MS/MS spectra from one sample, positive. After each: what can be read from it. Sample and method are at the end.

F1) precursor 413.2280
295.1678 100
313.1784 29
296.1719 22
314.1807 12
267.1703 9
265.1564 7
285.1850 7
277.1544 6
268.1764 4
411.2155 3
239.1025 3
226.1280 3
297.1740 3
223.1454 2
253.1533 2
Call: Tentative formulas, best first: C20H33N2O7+ (score 0.14, explains 98%). RT = 100 s

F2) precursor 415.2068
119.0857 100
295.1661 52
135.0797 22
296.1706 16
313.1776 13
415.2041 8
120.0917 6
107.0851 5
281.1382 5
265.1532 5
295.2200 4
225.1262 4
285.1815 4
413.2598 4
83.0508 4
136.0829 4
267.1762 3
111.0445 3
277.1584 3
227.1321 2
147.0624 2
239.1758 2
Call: Tentative composition C22H32NaO6+. RT = 104 s

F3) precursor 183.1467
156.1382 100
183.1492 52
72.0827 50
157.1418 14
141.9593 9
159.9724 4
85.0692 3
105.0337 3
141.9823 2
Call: Ion C10H19N2O+, likely [M+H]+ of C10H18N2O; structure open. A better scan would help confirm this. RT = 104 s.
Possible structures (probability): N-(1-cyano-2-methylpropyl)-3-methylbutanamide, CC(C)CC(=O)NC(C#N)C(C)C as [M+H]+ (7%); Valrocemide, CCCC(CCC)C(=O)NCC(N)=O as [M+H-H2O]+ (4%); N-(1-cyano-2-methylpropyl)-2,2-dimethylpropanamide, CC(C)C(C#N)NC(=O)C(C)(C)C as [M+H]+ (3%); not listed (86%)

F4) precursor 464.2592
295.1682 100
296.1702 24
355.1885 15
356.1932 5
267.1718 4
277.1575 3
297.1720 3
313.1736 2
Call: Tentative formulas, best first: C23H39NNaO7+ (score 0.16, explains 100%). RT = 109 s

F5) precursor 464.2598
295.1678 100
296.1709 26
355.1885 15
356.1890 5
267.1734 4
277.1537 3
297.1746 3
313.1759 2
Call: Tentative formulas, best first: C23H39NNaO7+ (score 0.16, explains 100%). RT = 109 s

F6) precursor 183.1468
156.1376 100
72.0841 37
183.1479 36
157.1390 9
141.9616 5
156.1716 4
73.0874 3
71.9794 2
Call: Ion C10H19N2O+, likely [M+H]+ of C10H18N2O; structure open. A better scan would help confirm this. RT = 111 s.
Possible structures (probability): N-(1-cyano-2-methylpropyl)-3-methylbutanamide, CC(C)CC(=O)NC(C#N)C(C)C as [M+H]+ (7%); Valrocemide, CCCC(CCC)C(=O)NCC(N)=O as [M+H-H2O]+ (4%); N-(1-cyano-2-methylpropyl)-2,2-dimethylpropanamide, CC(C)C(C#N)NC(=O)C(C)(C)C as [M+H]+ (3%); not listed (86%)

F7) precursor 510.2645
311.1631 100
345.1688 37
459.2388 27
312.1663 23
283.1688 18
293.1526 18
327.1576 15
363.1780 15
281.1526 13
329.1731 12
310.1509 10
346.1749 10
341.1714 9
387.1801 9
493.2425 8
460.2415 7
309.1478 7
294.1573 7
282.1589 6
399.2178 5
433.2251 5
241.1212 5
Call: Tentative composition C26H40NO9+. A better scan would help confirm this. Much of the strong signal is not assigned to this ion. RT = 113 s

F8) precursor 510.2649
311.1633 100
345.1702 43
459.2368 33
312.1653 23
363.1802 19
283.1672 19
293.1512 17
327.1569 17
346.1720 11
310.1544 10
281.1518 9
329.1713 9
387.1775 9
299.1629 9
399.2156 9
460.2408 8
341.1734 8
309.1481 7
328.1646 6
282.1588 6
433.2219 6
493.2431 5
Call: Tentative composition C26H40NO9+. A better scan would help confirm this. Much of the strong signal is not assigned to this ion. RT = 113 s

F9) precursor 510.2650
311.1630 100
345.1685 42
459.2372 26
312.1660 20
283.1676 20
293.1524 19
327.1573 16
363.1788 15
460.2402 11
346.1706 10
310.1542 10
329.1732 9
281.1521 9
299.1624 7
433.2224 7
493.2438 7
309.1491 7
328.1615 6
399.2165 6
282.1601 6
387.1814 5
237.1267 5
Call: Tentative composition C26H40NO9+. A better scan would help confirm this. Much of the strong signal is not assigned to this ion. RT = 114 s

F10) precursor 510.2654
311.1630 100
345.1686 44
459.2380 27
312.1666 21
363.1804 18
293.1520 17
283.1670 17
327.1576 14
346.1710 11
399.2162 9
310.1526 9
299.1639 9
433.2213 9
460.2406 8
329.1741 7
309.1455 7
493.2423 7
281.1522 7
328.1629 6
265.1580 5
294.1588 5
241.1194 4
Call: Tentative composition C26H40NO9+. A better scan would help confirm this. Much of the strong signal is not assigned to this ion. RT = 115 s

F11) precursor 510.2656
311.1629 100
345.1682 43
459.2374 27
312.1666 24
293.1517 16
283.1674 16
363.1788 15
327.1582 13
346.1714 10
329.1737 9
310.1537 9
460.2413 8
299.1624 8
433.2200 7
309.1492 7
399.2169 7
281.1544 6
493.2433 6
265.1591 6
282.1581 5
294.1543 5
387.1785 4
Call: Tentative composition C26H40NO9+. A better scan would help confirm this. Much of the strong signal is not assigned to this ion. RT = 115 s

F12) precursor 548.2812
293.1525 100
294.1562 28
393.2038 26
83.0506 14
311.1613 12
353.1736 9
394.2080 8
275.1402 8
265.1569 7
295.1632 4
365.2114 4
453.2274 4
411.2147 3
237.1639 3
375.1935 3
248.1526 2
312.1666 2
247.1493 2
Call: Ion C29H42NO9+, likely [M+NH4]+ of C29H38O9; structure open. A better scan would help confirm this. RT = 116 s

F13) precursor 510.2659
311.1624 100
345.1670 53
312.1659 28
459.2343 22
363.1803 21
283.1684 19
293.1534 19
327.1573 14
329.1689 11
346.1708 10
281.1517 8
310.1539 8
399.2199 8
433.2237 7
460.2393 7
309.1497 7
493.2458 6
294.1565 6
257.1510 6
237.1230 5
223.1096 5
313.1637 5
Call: Tentative composition C26H40NO9+. A better scan would help confirm this. RT = 117 s

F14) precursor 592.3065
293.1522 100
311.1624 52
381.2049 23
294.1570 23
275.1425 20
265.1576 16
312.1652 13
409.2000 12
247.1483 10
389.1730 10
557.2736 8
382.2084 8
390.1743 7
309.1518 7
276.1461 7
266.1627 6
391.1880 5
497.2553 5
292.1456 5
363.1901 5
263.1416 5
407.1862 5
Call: Main product ions: 381.2049 C24H29O4+, 311.1624 C20H23O3+, 293.1522 C20H21O2+. Tentative composition C31H46NO10+. RT = 117 s

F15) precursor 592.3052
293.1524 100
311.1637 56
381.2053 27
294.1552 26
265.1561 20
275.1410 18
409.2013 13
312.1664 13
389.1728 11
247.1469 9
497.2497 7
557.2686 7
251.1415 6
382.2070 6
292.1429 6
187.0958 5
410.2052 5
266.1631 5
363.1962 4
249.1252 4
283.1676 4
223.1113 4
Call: Fragments: 409.2013 C18H33O10+, 381.2053 C24H29O4+, 311.1637 C20H23O3+, 293.1524 C20H21O2+, 275.1410 C20H19O+, 265.1561 C19H21O+. Tentative composition C31H46NO10+. RT = 118 s

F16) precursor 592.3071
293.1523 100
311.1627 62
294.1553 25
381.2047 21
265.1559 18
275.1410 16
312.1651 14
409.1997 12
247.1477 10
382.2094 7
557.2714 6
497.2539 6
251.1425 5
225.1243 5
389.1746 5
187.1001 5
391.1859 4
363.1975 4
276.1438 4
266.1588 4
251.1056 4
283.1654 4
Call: Tentative composition C31H46NO10+. RT = 120 s

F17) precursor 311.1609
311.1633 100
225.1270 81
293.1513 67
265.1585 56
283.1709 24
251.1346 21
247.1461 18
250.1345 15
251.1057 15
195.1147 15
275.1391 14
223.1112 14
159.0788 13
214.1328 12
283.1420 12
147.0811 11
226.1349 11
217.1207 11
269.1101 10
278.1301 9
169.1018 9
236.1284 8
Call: Tentative formulas, best first: C20H23O3+ (score 0.79, explains 83%); C18H24NaO3+ (score 0.12, explains 82%). Assuming C20H23O3+: fragment formulas: 293.1513 C20H21O2+, 283.1709 C19H23O2+, 265.1585 C19H21O+, 251.1057 C17H15O2+, 247.1461 C19H19+, 225.1270 C16H17O+. Precursor loses H2O to 293.1513, 2 H2O to 275.1391, CH2O2 + H2O to 247.1461. RT = 121 s

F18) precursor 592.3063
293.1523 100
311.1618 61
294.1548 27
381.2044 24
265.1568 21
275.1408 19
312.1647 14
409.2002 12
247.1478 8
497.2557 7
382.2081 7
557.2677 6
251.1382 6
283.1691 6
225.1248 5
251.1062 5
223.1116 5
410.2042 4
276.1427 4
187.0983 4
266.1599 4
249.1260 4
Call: Peaks explained: 311.1618 C20H23O3+, 293.1523 C20H21O2+. Tentative composition C31H46NO10+. RT = 121 s

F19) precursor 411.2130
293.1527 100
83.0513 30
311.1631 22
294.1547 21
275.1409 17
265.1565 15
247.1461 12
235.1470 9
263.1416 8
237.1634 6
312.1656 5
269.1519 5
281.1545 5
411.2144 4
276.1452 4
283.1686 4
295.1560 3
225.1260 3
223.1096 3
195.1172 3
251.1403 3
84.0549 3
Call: Precursor loses C6H10O4 to 265.1565. RT = 122 s

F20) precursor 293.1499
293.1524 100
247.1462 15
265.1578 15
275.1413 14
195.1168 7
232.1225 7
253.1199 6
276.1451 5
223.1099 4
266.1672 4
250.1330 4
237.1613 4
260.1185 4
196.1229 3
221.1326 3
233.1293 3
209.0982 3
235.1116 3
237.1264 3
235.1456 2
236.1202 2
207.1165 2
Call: Tentative formulas, best first: C13H26O5P+ (score 0.16, explains 78%); C18H22NaO2+ (score 0.10, explains 92%). Precursor loses H2O to 275.1413, CH2O2 to 247.1462, C2H4O2 to 233.1293. RT = 123 s

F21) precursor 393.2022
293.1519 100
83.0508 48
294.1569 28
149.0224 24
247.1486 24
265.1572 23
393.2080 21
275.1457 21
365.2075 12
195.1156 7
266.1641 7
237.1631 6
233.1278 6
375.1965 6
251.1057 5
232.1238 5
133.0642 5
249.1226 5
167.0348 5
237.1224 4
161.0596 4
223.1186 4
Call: Tentative formulas, best first: C20H29N2O6+ (score 0.17, explains 97%). Precursor loses CO to 365.2075. Small ions: 83.0508 C5H7O+. RT = 124 s

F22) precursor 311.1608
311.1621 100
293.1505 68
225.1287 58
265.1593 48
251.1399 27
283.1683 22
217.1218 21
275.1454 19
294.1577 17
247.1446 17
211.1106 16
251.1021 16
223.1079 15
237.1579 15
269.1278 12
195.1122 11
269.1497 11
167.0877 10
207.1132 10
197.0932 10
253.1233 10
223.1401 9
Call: Tentative composition C20H23O3+. May be an in-source fragment. RT = 125 s

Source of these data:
Source given for the study: eudicotyledons
Acquired on: Maxis II q-TOF
Preparation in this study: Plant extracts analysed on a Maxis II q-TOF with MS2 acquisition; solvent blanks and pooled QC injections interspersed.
Project: Various plant parts
Keywords: Euphorbia, LC-MS
